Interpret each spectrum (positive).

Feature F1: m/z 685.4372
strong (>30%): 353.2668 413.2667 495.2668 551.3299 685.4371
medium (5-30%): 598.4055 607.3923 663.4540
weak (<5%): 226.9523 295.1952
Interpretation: Tentative composition C42H63NaO4P+. This scan alone may not settle the call. Retention time: 564 s.

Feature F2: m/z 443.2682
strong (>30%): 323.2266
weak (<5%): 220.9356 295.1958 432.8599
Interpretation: Candidate ion formulas, none certain: C20H45O6P2+ 0.15. Retention time: 622 s.

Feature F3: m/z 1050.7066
strong (>30%): 671.4354 1050.7081 [precursor]
medium (5-30%): 1032.6943 [C54H94N7O12+] 1046.6632
weak (<5%): 455.2873 511.3752 699.4649 933.6336 951.6419 [C49H87N6O12+] 1047.7087
Interpretation: [M+H]+ of C54H95N7O13; a weak lead is CCCC1NC(=O)C(CCC(=O)O)NC(=O)CC(CCCCCCCCCCCC(C)C)OC(=O)C(C(C)C)NC(=O)C(CC(C)C)NC(=O)C(CC(=O)O)NC(=O)C(CC(C)C)NC(=O)C(CC(C)C)NC1=O or something close to it. Class: Peptidomimetics. Confidence 0.52. Retention time: 589 s.

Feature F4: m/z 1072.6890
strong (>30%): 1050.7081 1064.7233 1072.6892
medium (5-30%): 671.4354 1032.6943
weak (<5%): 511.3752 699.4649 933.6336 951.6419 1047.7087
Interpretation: The ion is C54H95N7NaO13+. Another ion of the same compound would help confirm this. Retention time: 589 s.

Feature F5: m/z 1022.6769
strong (>30%): 685.4405 1018.6809
medium (5-30%): 455.2875 596.4283 667.4400 709.5127 905.5973 923.6110 937.6217 [C48H85N6O12+] 1008.6948
Interpretation: Likely Surfactin B, CC(C)CCCCCCCCC1CC(=O)NC(CCC(=O)O)C(=O)NC(CC(C)C)C(=O)NC(CC(C)C)C(=O)NC(C(C)C)C(=O)NC(CC(=O)O)C(=O)NC(CC(C)C)C(=O)NC(CC(C)C)C(=O)O1 or a close isomer (C52H91N7O13, [M+H]+). Class: Peptidomimetics. Confidence 0.87. Retention time: 609 s.

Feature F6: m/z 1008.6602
strong (>30%): 1008.6604 [precursor]
medium (5-30%): 667.4355 671.4405 990.6529 [C51H88N7O12+]
weak (<5%): 681.4758 910.5801 [C49H78N6O10+•] 980.6596 [C50H90N7O12+] 994.6534
Interpretation: [M+H]+ of C51H89N7O13; a weak lead is CC(C)CCCCCCCCC1CC(=O)NC(CCC(=O)O)C(=O)NC(CC(C)C)C(=O)NC(CC(C)C)C(=O)NC(C(C)C)C(=O)NC(CC(=O)O)C(=O)NC(CC(C)C)C(=O)NC(C(C)C)C(=O)O1 or something close to it. Class: Peptidomimetics. Confidence 0.51. Retention time: 566 s.
Chance of each structure for C51H89N7O13 [M+H]+: Surfactin A, CC(C)CCCCCCCC1CC(=O)NC(CCC(=O)O)C(=O)NC(CC(C)C)C(=O)NC(CC(C)C)C(=O)NC(C(C)C)C(=O)NC(CC(=O)O)C(=O)NC(CC(C)C)C(=O)NC(CC(C)C)C(=O)O1, p=0.27 | CCC(C)CCCCCCC1CC(=O)NC(CCC(=O)O)C(=O)NC(CC(C)C)C(=O)NC(CC(C)C)C(=O)NC(C(C)C)C(=O)NC(CC(=O)O)C(=O)NC(CC(C)C)C(=O)NC(C(C)CC)C(=O)O1, p=0.09 | CC(C)CCCCCCCCC1CC(=O)NC(CCC(=O)O)C(=O)NC(CC(C)C)C(=O)NC(CC(C)C)C(=O)NC(C(C)C)C(=O)NC(CC(=O)O)C(=O)NC(CC(C)C)C(=O)NC(C(C)C)C(=O)O1, p=0.08 | CCC(C)CCCCCCCC1CC(=O)NC(CCC(=O)O)C(=O)NC(CC(C)C)C(=O)NC(CC(C)C)C(=O)NC(C(C)C)C(=O)NC(CC(=O)O)C(=O)NC(CC(C)C)C(=O)NC(C(C)C)C(=O)O1, p=0.08 | CCC(C)C1NC(=O)C(CC(C)C)NC(=O)C(CC(=O)O)NC(=O)C(C(C)C)NC(=O)C(CC(C)C)NC(=O)C(CC(C)C)NC(=O)C(CCC(=O)O)NC(=O)CC(CCCCCCCC(C)C)OC1=O, p=0.08 | none of these, p=0.40

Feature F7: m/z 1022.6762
strong (>30%): 685.4423 [C39H61N2O8+] 1022.6777 [precursor]
medium (5-30%): 511.3752 667.4390 933.6336 952.6460 1004.6654 [C52H90N7O12+]
weak (<5%): 625.4655 923.6129 1008.6545 [C51H90N7O13+]
Interpretation: Likely Surfactin B, CC(C)CCCCCCCCC1CC(=O)NC(CCC(=O)O)C(=O)NC(CC(C)C)C(=O)NC(CC(C)C)C(=O)NC(C(C)C)C(=O)NC(CC(=O)O)C(=O)NC(CC(C)C)C(=O)NC(CC(C)C)C(=O)O1 or a close isomer (C52H91N7O13, [M+H]+). Class: Peptidomimetics. Confidence 0.82. Retention time: 587 s.
Chance of each structure for C52H91N7O13 [M+H]+: Surfactin B, CC(C)CCCCCCCCC1CC(=O)NC(CCC(=O)O)C(=O)NC(CC(C)C)C(=O)NC(CC(C)C)C(=O)NC(C(C)C)C(=O)NC(CC(=O)O)C(=O)NC(CC(C)C)C(=O)NC(CC(C)C)C(=O)O1, p=0.07 | Surfactin, CCCCCCCCCCCC1CC(=O)NC(CCC(=O)O)C(=O)NC(CC(C)C)C(=O)NC(CC(C)C)C(=O)NC(C(C)C)C(=O)NC(CC(=O)O)C(=O)NC(CC(C)C)C(=O)NC(CC(C)C)C(=O)O1, p=0.05 | none of these, p=0.88

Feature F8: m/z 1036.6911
strong (>30%): 671.4343 685.4466 1036.6915 [precursor]
weak (<5%): 610.4443 653.4247 667.4399 709.5113 919.6132 937.6229 [C48H85N6O12+] 1019.6825
Interpretation: [M+H]+ of C53H93N7O13; a weak lead is COC(=O)CC1NC(=O)C(C(C)C)NC(=O)C(CC(C)C)NC(=O)C(CC(C)C)NC(=O)C(CCC(=O)O)NC(=O)CC(CCCCCCCCC(C)C)OC(=O)C(CC(C)C)NC(=O)C(CC(C)C)NC1=O or something close to it. Class: Peptidomimetics. Confidence 0.51. Retention time: 528 s.

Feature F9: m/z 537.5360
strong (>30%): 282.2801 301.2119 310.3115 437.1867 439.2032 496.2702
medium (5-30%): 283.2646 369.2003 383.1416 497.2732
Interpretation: Tentative composition C34H69N2O2+. Some main peaks are unassigned, so the spectrum may be mixed. Retention time: 593 s.

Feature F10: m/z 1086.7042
strong (>30%): 1050.7081 1064.7233 1072.6892 [C54H95N7NaO13+] 1086.7050 [precursor]
weak (<5%): 1046.6632
Interpretation: Tentative composition C55H97N7NaO13+. Another ion of the same compound would help confirm this. Confidence 0.54. Retention time: 589 s.

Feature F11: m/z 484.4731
strong (>30%): 228.2333 [C14H30NO+] 283.2639 [C18H35O2+] 484.4727 [precursor]
medium (5-30%): 255.2318 [C16H31O2+] 256.2642 [C16H34NO+] 423.2635 430.9144
Interpretation: Tentative composition C30H62NO3+. Confidence 0.75. Retention time: 571 s.

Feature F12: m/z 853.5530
strong (>30%): 399.2852 [C21H39N2O5+] 612.4217 [C32H58N3O8+] 825.5590 [C43H77N4O11+]
medium (5-30%): 381.2730 [C21H37N2O4+] 427.2797 [C22H39N2O6+] 640.4171 [C33H58N3O9+] 742.4739 [C39H68NO12+]
Interpretation: Tentatively Verticilide A1, CCCCCC1OC(=O)C(C)N(C)C(=O)C(CCCCC)OC(=O)C(C)N(C)C(=O)C(CCCCC)OC(=O)C(C)N(C)C(=O)C(CCCCC)OC(=O)C(C)N(C)C1=O (C44H76N4O12, [M+H]+). This scan alone may not settle the call. Confidence 0.62. Retention time: 501 s.
Chance of each structure for C44H76N4O12 [M+H]+: Verticilide A1, CCCCCC1OC(=O)C(C)N(C)C(=O)C(CCCCC)OC(=O)C(C)N(C)C(=O)C(CCCCC)OC(=O)C(C)N(C)C(=O)C(CCCCC)OC(=O)C(C)N(C)C1=O, p=0.62 | none of these, p=0.38

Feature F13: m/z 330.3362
strong (>30%): 296.2951 [C19H38NO+]
medium (5-30%): 312.3264 [C20H42NO+] 330.3365 [precursor]
Interpretation: The ion is C20H44NO2+. Confidence 0.98. Retention time: 445 s.

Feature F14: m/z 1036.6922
strong (>30%): 671.4354 1036.6927 [precursor]
medium (5-30%): 686.4430 823.5154 [C41H71N6O11+] 937.6203 [C48H85N6O12+] 1016.6278 1018.6841 [C53H92N7O12+]
weak (<5%): 455.2894 653.4246 709.5171
Interpretation: C53H94N7O13+; most likely C53H93N7O13 as [M+H]+. No structure assigned. Confidence 0.85. Retention time: 551 s.

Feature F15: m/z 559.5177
strong (>30%): 254.2479 [C16H32NO+] 256.2639 [C16H34NO+] 282.2801 [C18H36NO+] 283.2647 [C18H35O2+] 437.1867 512.5034 531.4866 [C32H64N2NaO2+]
medium (5-30%): 310.3115 [C20H40NO+] 311.2973 494.5641
Interpretation: Tentative composition C34H68N2NaO2+. Another ion of the same compound would help confirm this. Confidence 0.80. Retention time: 593 s.

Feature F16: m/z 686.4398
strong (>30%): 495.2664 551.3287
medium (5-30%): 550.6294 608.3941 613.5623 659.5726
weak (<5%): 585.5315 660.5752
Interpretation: [M+Na]+ of C42H63O4P; a weak lead is Tris(2,4-di-tert-butylphenyl)phosphate, CC(C)(C)c1ccc(OP(=O)(Oc2ccc(C(C)(C)C)cc2C(C)(C)C)Oc2ccc(C(C)(C)C)cc2C(C)(C)C)c(C(C)(C)C)c1 or something close to it. What was isolated is the M+1 isotope of that ion. Confidence 0.67. Retention time: 606 s.

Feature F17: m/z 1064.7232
strong (>30%): 1050.7081 [C54H96N7O13+] 1064.7233 [precursor]
medium (5-30%): 1046.6632 1047.7080
weak (<5%): 532.4914 699.4649 1058.6868
Interpretation: Tentative composition C55H98N7O13+. This scan alone may not settle the call. Confidence 0.69. Retention time: 590 s.

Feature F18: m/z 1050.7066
strong (>30%): 685.4466 1050.7068 [precursor]
medium (5-30%): 1018.6804 [C53H92N7O12+] 1032.6978 [C54H94N7O12+]
weak (<5%): 592.4298 667.4399 723.5280 891.6195 919.6132 951.6372 [C49H87N6O12+]
Interpretation: [M+H]+ of C54H95N7O13; a weak lead is CCC(C)CCCCCCCCCC1CC(=O)NC(CC(=O)O)C(=O)NC(CC(C)C)C(=O)NC(CC(C)C)C(=O)NC(C(C)C)C(=O)NC(CCC(=O)O)C(=O)NC(CC(C)C)C(=O)NC(CC(C)C)C(=O)O1 or something close to it. Class: Peptidomimetics. Confidence 0.50. Retention time: 530 s.

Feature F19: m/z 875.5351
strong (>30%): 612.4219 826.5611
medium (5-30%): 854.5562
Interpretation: Tentatively Verticilide A1, CCCCCC1OC(=O)C(C)N(C)C(=O)C(CCCCC)OC(=O)C(C)N(C)C(=O)C(CCCCC)OC(=O)C(C)N(C)C(=O)C(CCCCC)OC(=O)C(C)N(C)C1=O (C44H76N4O12, [M+Na]+). Another ion of the same compound would help confirm this. Confidence 0.66. Retention time: 492 s.

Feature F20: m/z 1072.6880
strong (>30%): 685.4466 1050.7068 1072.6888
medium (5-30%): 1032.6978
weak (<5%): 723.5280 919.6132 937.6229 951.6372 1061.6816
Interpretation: The ion is C54H95N7NaO13+. Another ion of the same compound would help confirm this. Retention time: 530 s.

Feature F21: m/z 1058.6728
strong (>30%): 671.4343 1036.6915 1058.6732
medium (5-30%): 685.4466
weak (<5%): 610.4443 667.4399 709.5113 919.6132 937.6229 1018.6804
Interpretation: The ion is C53H93N7NaO13+. Another ion of the same compound would help confirm this. Retention time: 528 s.

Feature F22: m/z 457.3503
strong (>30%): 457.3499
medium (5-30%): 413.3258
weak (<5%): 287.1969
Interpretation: The ion is C24H50NaO6+. This scan alone may not settle the call. Retention time: 560 s.

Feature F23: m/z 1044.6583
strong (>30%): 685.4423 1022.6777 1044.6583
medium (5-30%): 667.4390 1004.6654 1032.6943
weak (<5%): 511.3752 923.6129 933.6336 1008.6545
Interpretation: Likely Surfactin B, CC(C)CCCCCCCCC1CC(=O)NC(CCC(=O)O)C(=O)NC(CC(C)C)C(=O)NC(CC(C)C)C(=O)NC(C(C)C)C(=O)NC(CC(=O)O)C(=O)NC(CC(C)C)C(=O)NC(CC(C)C)C(=O)O1 or a close isomer (C52H91N7O13, [M+Na]+). Confidence 0.76. Retention time: 587 s.

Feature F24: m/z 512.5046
strong (>30%): 254.2479 [C16H32NO+] 256.2639 [C16H34NO+] 282.2801 [C18H36NO+] 283.2647 [C18H35O2+] 437.1867 512.5034 [precursor]
medium (5-30%): 281.2965 296.2956 [C19H38NO+] 311.2973 327.0791
Interpretation: Tentative composition C32H66NO3+. Confidence 0.74. Retention time: 593 s.

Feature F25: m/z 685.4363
strong (>30%): 495.2666 [C30H40O4P+] 551.3289 607.3913
medium (5-30%): 301.2119 369.2004 496.2702 614.5634 647.4215 659.5737 663.4557
Interpretation: Likely Tris(2,4-di-tert-butylphenyl)phosphate, CC(C)(C)c1ccc(OP(=O)(Oc2ccc(C(C)(C)C)cc2C(C)(C)C)Oc2ccc(C(C)(C)C)cc2C(C)(C)C)c(C(C)(C)C)c1 or a close isomer (C42H63O4P, [M+Na]+). Class: Organic phosphoric acids and derivatives. Confidence 0.82. Retention time: 593 s.
Chance of each structure for C42H63O4P [M+Na]+: Tris(2,4-di-tert-butylphenyl)phosphate, CC(C)(C)c1ccc(OP(=O)(Oc2ccc(C(C)(C)C)cc2C(C)(C)C)Oc2ccc(C(C)(C)C)cc2C(C)(C)C)c(C(C)(C)C)c1, p=0.37 | none of these, p=0.63

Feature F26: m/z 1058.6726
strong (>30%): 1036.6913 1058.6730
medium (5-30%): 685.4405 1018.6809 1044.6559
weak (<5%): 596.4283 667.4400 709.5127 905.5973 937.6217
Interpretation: Tentative composition C53H93N7NaO13+. Retention time: 610 s.

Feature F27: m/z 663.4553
strong (>30%): 495.2666 [C30H40O4P+] 551.3289 [C34H48O4P+] 607.3913 [C38H56O4P+]
medium (5-30%): 301.2119 369.2003 383.1416 [C22H24O4P+] 439.2032 [C26H32O4P+] 496.2702 585.5326 659.5737
Interpretation: Tentatively Tris(2,4-di-tert-butylphenyl)phosphate, CC(C)(C)c1ccc(OP(=O)(Oc2ccc(C(C)(C)C)cc2C(C)(C)C)Oc2ccc(C(C)(C)C)cc2C(C)(C)C)c(C(C)(C)C)c1 (C42H63O4P, [M+H]+). This scan alone may not settle the call. Confidence 0.53. Retention time: 592 s.
Chance of each structure for C42H63O4P [M+H]+: Tris(2,4-di-tert-butylphenyl)phosphate, CC(C)(C)c1ccc(OP(=O)(Oc2ccc(C(C)(C)C)cc2C(C)(C)C)Oc2ccc(C(C)(C)C)cc2C(C)(C)C)c(C(C)(C)C)c1, p=0.53 | none of these, p=0.47

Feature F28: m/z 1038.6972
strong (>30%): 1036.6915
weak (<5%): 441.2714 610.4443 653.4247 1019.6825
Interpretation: C53H94N7O13+; most likely C53H93N7O13 as [M+H]+. No structure assigned. What was isolated is the M+2 isotope of that ion. Confidence 0.77. Retention time: 527 s.

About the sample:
Species: Bacillus
Acquired on: Waters Vion IMS QTof
Extract: ethyl acetate
Material: fermentation broth supernatant
Strain: Bacillus phylogenetic group B1
Sample: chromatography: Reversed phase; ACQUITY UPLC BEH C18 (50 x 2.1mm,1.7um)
Title: Metabolomics and Molecular Networking-Guided Screening of Bacillus-Derived Bioactive Compounds Against a Highly Lethal Vibrio Species
